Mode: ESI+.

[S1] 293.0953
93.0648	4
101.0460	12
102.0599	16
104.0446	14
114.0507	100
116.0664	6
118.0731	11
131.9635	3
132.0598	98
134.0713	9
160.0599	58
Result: The ion is C10H17N2O8+. Much of the strong signal is not assigned to this ion. Elutes at 6.9 min.

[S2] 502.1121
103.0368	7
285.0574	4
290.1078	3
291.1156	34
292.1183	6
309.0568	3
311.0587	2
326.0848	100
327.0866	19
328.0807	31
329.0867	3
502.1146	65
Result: [M+H]+ of C24H21ClFN3O6; best candidate, uncertain: Cc1n2c(c[n+]1C1OC(C(=O)[O-])C(O)C(O)C1O)CN=C(c1ccccc1F)c1cc(Cl)ccc1-2. Likely class: Benzodiazepines. Elutes at 6.7 min.
Candidates for C24H21ClFN3O6 [M+H]+, with the chance of each: 0.68 Cc1n2c(c[n+]1C1OC(C(=O)[O-])C(O)C(O)C1O)CN=C(c1ccccc1F)c1cc(Cl)ccc1-2 | 0.32 not listed
Peak assignments: m/z 285.0574 C16H11ClFN2+ | m/z 502.1146 C24H22ClFN3O6+ precursor

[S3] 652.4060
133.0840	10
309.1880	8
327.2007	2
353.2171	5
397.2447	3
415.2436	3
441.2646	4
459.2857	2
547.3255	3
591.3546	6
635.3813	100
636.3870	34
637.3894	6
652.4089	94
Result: Best ion formula, uncertain: C28H62NO15+. This spectrum alone may not be enough to confirm it. Elutes at 6.3 min.
Candidates for C28H58O15 [M+NH4]+, with the chance of each: 0.49 HO-PEG14-OH, OCCOCCOCCOCCOCCOCCOCCOCCOCCOCCOCCOCCOCCOCCO | 0.51 not listed
Peak assignments: m/z 309.1880 C14H29O7+ | m/z 591.3546 C26H55O14+ loss of C2H7NO | m/z 635.3813 C28H59O15+ loss of NH3 | m/z 652.4089 C28H62NO15+ precursor

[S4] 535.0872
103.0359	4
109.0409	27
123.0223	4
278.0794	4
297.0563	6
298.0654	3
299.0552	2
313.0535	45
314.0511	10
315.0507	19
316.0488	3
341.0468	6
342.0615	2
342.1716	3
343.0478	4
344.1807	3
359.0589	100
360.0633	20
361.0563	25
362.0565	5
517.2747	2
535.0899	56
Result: Best ion formula, uncertain: C24H21ClFN2O9+. Elutes at 7.2 min.
Peak assignments: m/z 297.0563 C17H11ClFN2+ | m/z 359.0589 C18H13ClFN2O3+ loss of C6H8O6 | m/z 535.0899 C24H21ClFN2O9+ precursor

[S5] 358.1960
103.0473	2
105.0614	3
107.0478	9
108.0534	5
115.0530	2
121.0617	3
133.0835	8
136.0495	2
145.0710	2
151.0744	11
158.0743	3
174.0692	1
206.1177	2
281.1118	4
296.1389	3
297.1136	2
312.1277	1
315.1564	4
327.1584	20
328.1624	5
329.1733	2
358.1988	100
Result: Best ion formula, uncertain: C21H28NO4+. Elutes at 6.5 min.
Peak assignments: m/z 107.0478 C7H7O+ | m/z 115.0530 C9H7+ | m/z 151.0744 C9H11O2+ | m/z 296.1389 C19H20O3+• | m/z 315.1564 C19H23O4+ loss of C2H5N | m/z 327.1584 C20H23O4+ loss of CH5N | m/z 329.1733 C20H25O4+ loss of CH3N | m/z 358.1988 C21H28NO4+ precursor

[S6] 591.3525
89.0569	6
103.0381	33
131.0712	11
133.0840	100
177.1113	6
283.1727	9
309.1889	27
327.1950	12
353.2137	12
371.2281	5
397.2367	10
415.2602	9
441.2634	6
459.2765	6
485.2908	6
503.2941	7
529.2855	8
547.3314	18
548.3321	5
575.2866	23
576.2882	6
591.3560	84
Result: Best ion formula, uncertain: C26H55O14+. Elutes at 6.2 min.

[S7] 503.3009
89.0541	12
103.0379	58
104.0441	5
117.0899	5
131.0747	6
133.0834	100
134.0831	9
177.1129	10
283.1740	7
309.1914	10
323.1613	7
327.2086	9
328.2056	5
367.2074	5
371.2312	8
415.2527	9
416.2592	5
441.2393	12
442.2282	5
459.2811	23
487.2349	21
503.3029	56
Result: Best ion formula, uncertain: C22H47O12+. This ion alone may not settle the call. Elutes at 6.1 min.

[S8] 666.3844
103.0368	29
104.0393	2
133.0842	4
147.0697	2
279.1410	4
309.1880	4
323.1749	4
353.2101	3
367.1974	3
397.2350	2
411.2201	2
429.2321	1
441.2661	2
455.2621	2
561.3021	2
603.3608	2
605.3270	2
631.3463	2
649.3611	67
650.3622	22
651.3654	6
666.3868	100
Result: Best ion formula, uncertain: C28H60NO16+. Elutes at 6.4 min.
Peak assignments: m/z 133.0842 C6H13O3+ | m/z 279.1410 C12H23O7+ | m/z 309.1880 C14H29O7+ | m/z 353.2101 C23H29O3+ | m/z 649.3611 C28H57O16+ loss of NH3 | m/z 666.3868 C28H60NO16+ precursor

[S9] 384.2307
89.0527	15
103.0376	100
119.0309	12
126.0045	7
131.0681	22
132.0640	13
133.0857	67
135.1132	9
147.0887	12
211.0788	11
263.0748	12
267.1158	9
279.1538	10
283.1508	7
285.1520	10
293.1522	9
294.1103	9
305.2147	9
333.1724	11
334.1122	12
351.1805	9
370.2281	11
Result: Small ions: 133.0857 C6H13O3+, 132.0640 C5H10NO3+, 103.0376 C4H7O3+. Elutes at 6.6 min.

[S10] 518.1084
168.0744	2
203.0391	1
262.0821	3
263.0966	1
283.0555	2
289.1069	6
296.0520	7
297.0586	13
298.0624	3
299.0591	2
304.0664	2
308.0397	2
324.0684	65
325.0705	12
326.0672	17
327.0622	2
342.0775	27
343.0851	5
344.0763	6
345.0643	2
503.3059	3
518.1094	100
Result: Tentatively 1-hydroxymidazolam beta-glucuronide, O=C(O)C1OC(OCc2ncc3n2-c2ccc(Cl)cc2C(c2ccccc2F)=NC3)C(O)C(O)C1O or a related isomer (C24H21ClFN3O7, [M+H]+). Likely class: Benzodiazepines. Elutes at 7.1 min.
Candidates for C24H21ClFN3O7 [M+H]+, with the chance of each: 0.64 1-hydroxymidazolam beta-glucuronide, O=C(O)C1OC(OCc2ncc3n2-c2ccc(Cl)cc2C(c2ccccc2F)=NC3)C(O)C(O)C1O | 0.05 4-hydroxymidazolam beta-glucuronide, Cc1ncc2n1-c1ccc(Cl)cc1C(c1ccccc1F)=NC2OC1OC(C(=O)O)C(O)C(O)C1O | 0.31 not listed
Peak assignments: m/z 297.0586 C17H11ClFN2+ | m/z 324.0684 C18H12ClFN3+ loss of C6H10O7 | m/z 518.1094 C24H22ClFN3O7+ precursor

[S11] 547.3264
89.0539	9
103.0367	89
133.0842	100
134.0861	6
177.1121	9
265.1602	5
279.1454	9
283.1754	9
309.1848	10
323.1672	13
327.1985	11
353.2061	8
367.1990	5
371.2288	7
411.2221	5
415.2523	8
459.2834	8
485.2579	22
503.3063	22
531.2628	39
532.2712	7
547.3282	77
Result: [M+H]+ of C24H50O13, probably dodecaethylene glycol, OCCOCCOCCOCCOCCOCCOCCOCCOCCOCCOCCOCCO. A better scan would help confirm this. Elutes at 6.2 min.
Candidates for C24H50O13 [M+H]+, with the chance of each: 0.77 dodecaethylene glycol, OCCOCCOCCOCCOCCOCCOCCOCCOCCOCCOCCOCCO | 0.23 not listed
Peak assignments: m/z 133.0842 C6H13O3+ | m/z 177.1121 C8H17O4+ | m/z 327.1985 C14H31O8+ | m/z 415.2523 C18H39O10+ loss of C6H12O3 | m/z 485.2579 C21H41O12+ loss of C3H10O | m/z 503.3063 C22H47O12+ loss of C2H4O | m/z 547.3282 C24H51O13+ precursor

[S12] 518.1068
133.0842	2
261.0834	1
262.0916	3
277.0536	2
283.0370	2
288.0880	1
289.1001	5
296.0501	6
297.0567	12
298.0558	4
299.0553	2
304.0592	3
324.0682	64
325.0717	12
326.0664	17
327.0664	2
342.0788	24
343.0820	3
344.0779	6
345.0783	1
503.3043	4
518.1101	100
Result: Tentatively 1-hydroxymidazolam beta-glucuronide, O=C(O)C1OC(OCc2ncc3n2-c2ccc(Cl)cc2C(c2ccccc2F)=NC3)C(O)C(O)C1O or a related isomer (C24H21ClFN3O7, [M+H]+). Likely class: Benzodiazepines. Elutes at 6.6 min.
Candidates for C24H21ClFN3O7 [M+H]+, with the chance of each: 0.65 1-hydroxymidazolam beta-glucuronide, O=C(O)C1OC(OCc2ncc3n2-c2ccc(Cl)cc2C(c2ccccc2F)=NC3)C(O)C(O)C1O | 0.05 4-hydroxymidazolam beta-glucuronide, Cc1ncc2n1-c1ccc(Cl)cc1C(c1ccccc1F)=NC2OC1OC(C(=O)O)C(O)C(O)C1O | 0.30 not listed
Peak assignments: m/z 262.0916 C10H16NO7+ | m/z 297.0567 C17H11ClFN2+ | m/z 298.0558 C12H13ClN3O4+ | m/z 324.0682 C18H12ClFN3+ loss of C6H10O7 | m/z 342.0788 C18H14ClFN3O+ loss of C6H8O6 | m/z 518.1101 C24H22ClFN3O7+ precursor

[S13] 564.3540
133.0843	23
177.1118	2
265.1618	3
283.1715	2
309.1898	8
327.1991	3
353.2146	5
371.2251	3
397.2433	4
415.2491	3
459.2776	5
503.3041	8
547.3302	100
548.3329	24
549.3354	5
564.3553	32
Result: [M+NH4]+ of C24H50O13, probably dodecaethylene glycol, OCCOCCOCCOCCOCCOCCOCCOCCOCCOCCOCCOCCO. Likely class: Organooxygen compounds. Elutes at 6.2 min.
Candidates for C24H50O13 [M+NH4]+, with the chance of each: 0.81 dodecaethylene glycol, OCCOCCOCCOCCOCCOCCOCCOCCOCCOCCOCCOCCO | 0.19 not listed
Peak assignments: m/z 133.0843 C6H13O3+ | m/z 309.1898 C14H29O7+ | m/z 459.2776 C20H43O11+ loss of C4H11NO2 | m/z 503.3041 C22H47O12+ loss of C2H7NO | m/z 547.3302 C24H51O13+ loss of NH3 | m/z 564.3553 C24H54NO13+ precursor

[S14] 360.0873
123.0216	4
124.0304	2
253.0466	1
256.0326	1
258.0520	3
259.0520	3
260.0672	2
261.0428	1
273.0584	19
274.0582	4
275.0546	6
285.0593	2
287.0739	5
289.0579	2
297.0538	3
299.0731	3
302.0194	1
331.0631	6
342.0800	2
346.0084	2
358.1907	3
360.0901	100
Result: Best ion formula, uncertain: C12H19NNaO10+. Elutes at 7.0 min.
Peak assignments: m/z 273.0584 C11H13O8+ loss of CH6NNaO2 | m/z 285.0593 C12H13O8+ loss of H6NNaO2 | m/z 299.0731 C11H16NaO8+ loss of CH3NO2 | m/z 331.0631 C11H16NaO10+ loss of CH3N | m/z 360.0901 C12H19NNaO10+ precursor

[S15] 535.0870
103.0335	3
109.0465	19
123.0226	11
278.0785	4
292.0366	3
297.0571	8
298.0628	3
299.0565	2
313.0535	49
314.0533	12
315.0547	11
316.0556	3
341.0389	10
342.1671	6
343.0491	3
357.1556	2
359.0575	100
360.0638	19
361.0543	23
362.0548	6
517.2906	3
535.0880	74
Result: Best ion formula, uncertain: C24H21ClFN2O9+. Elutes at 7.1 min.
Peak assignments: m/z 359.0575 C18H13ClFN2O3+ loss of C6H8O6 | m/z 535.0880 C24H21ClFN2O9+ precursor

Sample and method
Source: Homo sapiens
Instrument: micrOTOF-Q II
Data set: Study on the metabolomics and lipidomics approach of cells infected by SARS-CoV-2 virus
Tags: mass spectrometry, metabolomics, lipidomics, SARS-CoV-2
MassIVE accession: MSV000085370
